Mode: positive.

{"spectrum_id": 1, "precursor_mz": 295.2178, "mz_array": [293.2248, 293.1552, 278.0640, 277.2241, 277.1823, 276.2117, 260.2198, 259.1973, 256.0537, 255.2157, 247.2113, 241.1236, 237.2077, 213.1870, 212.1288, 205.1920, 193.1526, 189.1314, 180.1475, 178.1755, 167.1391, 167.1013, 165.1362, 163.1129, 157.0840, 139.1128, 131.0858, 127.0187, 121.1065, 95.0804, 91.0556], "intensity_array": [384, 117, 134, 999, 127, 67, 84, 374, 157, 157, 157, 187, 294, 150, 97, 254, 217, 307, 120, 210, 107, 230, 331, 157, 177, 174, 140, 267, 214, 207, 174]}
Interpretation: Neutral losses: 2 H2O to 259.1973. Small ions: 131.0858 C10H11+. Observed at 6.0 min.

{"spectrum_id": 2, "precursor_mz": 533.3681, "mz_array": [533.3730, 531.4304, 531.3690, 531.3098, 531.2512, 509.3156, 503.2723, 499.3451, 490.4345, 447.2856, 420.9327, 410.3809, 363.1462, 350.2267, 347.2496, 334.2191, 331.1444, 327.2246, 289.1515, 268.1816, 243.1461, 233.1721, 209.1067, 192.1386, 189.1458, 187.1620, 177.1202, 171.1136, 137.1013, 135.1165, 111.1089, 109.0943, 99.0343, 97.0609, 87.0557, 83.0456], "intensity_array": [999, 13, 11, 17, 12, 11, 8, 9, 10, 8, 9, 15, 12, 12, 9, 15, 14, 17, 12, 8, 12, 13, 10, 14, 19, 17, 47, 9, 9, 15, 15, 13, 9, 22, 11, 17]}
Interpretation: Small ions: 135.1165 C10H15+, 87.0557 C3H7N2O+. Observed at 6.0 min.

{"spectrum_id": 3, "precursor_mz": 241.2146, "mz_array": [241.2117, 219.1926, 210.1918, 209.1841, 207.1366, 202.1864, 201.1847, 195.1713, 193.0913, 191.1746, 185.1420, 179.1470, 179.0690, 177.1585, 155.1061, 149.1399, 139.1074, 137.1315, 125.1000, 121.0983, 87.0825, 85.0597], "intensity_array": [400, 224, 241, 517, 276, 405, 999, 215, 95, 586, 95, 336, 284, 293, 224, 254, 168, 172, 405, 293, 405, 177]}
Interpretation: A weak lead: FA 14:1 methyl ester, C15H28O2, [M+H]+. Much of the strong signal is not assigned to this ion. Observed at 6.0 min.

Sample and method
Source: Homo sapiens
Instrument: maXis
Preparation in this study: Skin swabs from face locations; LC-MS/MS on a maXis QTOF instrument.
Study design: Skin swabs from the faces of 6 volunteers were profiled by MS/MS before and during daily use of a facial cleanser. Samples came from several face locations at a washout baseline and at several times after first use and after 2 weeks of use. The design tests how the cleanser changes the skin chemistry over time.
Material: facial skin swab
Time: day 1, 4 hours after first use
Treatment: Colgate facial cleanser
Study: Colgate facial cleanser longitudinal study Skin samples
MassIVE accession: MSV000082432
